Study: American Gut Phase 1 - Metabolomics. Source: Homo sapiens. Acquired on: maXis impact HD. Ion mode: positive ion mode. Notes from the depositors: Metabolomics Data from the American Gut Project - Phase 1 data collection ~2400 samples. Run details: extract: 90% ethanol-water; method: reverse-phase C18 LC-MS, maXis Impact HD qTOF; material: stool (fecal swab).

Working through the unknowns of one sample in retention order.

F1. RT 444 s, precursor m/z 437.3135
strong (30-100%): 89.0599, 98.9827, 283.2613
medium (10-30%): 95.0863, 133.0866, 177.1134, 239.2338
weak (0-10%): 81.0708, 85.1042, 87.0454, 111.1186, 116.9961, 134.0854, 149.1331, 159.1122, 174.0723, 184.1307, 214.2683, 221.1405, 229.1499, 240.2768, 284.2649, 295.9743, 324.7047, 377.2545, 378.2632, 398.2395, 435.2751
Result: Ion formula probably C28H41N2O2+. A better scan would help confirm this.
Peak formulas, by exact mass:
283.2613 C18H35O2+
159.1122 C7H15N2O2+
149.1331 C11H17+
95.0863 C7H11+

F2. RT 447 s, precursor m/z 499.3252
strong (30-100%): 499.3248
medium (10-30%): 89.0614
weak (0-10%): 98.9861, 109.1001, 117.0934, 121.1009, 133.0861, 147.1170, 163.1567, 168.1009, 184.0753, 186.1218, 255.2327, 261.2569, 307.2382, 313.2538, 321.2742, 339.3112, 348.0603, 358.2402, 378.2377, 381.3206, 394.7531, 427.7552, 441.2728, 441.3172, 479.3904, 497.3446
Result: Low-mass fragments fit 147.1170 C11H15+, 121.1009 C9H13+, 109.1001 C8H13+.

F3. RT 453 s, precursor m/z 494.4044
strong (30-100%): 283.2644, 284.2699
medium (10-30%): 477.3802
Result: The ion is C26H56NO7+. Much of the strong signal is not assigned to this ion.

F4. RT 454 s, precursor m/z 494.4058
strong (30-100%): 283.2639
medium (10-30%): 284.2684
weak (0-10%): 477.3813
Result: Ion formula probably C26H56NO7+. The call may need more than this one scan. Much of the strong signal is not assigned to this ion.

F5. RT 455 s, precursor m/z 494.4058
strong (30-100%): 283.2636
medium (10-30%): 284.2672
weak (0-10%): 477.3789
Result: The ion is C26H56NO7+. Much of the strong signal is not assigned to this ion.

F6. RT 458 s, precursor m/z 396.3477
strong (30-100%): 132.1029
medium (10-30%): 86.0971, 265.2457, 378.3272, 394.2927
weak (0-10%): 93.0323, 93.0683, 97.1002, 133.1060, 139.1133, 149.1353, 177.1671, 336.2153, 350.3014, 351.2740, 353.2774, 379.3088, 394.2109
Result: Low-mass fragments fit 97.1002 C7H13+, 86.0971 C5H12N+.

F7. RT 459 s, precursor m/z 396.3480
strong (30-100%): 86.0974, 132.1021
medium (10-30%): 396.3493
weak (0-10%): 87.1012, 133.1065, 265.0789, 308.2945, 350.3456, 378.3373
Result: Tentatively the lipid FA 18:1 amide of leucine (C24H45NO3, [M+H]+). A better scan would help confirm this.
Peak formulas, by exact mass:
396.3493 C24H46NO3+ precursor
378.3373 C24H44NO2+
308.2945 C20H38NO+
132.1021 C6H14NO2+

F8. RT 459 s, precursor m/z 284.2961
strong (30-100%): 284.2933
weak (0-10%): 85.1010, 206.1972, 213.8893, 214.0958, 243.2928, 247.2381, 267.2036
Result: The ion is C18H38NO+. A better scan would help confirm this.

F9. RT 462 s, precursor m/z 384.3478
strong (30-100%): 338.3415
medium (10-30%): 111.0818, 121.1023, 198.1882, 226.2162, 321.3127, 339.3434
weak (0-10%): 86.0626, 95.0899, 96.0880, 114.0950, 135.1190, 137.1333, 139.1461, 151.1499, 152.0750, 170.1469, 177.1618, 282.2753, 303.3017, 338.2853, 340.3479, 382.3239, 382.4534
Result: Ion C23H46NO3+, likely [M+H]+ of C23H45NO3; structure open.
Peak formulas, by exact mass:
338.3415 C22H44NO+
321.3127 C22H41O+
226.2162 C14H28NO+

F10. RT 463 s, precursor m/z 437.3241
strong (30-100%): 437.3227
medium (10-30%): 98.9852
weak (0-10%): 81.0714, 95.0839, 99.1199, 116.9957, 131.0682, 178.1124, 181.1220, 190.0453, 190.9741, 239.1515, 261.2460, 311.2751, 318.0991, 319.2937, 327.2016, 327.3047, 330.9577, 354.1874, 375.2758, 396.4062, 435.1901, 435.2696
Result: Ion formula probably C24H46NaO5+. This ion alone may not settle the call.

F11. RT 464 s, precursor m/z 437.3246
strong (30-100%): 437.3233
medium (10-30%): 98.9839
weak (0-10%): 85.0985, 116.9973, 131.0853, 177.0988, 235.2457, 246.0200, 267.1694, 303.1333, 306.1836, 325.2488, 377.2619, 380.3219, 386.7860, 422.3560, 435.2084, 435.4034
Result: Ion formula probably C24H46NaO5+. This ion alone may not settle the call.
Peak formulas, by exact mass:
437.3233 C24H46NaO5+ precursor
131.0853 C10H11+

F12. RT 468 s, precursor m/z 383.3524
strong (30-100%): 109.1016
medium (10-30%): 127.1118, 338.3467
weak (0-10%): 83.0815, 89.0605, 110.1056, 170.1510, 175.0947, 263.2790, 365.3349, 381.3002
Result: Ion C24H47O3+, likely [M+H]+ of C24H46O3; structure open.
Peak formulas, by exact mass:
127.1118 C8H15O+
109.1016 C8H13+

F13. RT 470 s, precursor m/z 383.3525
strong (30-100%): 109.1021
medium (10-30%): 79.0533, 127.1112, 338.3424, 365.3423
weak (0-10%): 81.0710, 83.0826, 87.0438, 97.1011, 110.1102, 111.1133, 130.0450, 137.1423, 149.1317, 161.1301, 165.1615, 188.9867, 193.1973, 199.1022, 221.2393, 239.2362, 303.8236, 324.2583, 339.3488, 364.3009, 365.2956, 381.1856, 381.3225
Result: Ion formula probably C24H47O3+.

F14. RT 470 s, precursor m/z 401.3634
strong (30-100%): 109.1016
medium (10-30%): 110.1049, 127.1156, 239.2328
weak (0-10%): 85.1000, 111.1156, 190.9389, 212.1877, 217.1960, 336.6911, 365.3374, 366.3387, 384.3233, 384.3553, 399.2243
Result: Ion formula probably C24H49O4+. This ion alone may not settle the call.
Peak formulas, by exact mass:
109.1016 C8H13+

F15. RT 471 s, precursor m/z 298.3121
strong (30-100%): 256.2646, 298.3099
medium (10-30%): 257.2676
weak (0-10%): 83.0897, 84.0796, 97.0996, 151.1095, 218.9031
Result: The ion is C19H40NO+. A better scan would help confirm this.

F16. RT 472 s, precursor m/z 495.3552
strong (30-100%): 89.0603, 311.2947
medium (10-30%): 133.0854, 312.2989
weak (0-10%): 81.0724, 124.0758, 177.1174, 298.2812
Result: Ion formula probably C24H52N2O6P+. A better scan would help confirm this.
Peak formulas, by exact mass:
311.2947 C20H39O2+
124.0758 C7H10NO+

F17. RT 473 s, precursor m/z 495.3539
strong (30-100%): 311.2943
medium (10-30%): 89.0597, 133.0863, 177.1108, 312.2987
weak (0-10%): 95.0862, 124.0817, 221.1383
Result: Ion formula probably C24H52N2O6P+. A better scan would help confirm this.
Peak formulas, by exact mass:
311.2943 C20H39O2+
95.0862 C7H11+

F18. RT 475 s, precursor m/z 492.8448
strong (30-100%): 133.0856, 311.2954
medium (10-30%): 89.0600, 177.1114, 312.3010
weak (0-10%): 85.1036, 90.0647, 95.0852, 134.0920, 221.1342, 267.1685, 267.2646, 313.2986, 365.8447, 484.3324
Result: Low-mass fragments fit 95.0852 C7H11+, 89.0600 C4H9O2+.

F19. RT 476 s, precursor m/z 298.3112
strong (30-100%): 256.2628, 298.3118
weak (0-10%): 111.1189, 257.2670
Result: Ion C19H40NO+, likely [M+H]+ of C19H39NO; structure open.
Peak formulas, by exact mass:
298.3118 C19H40NO+ precursor
256.2628 C16H34NO+
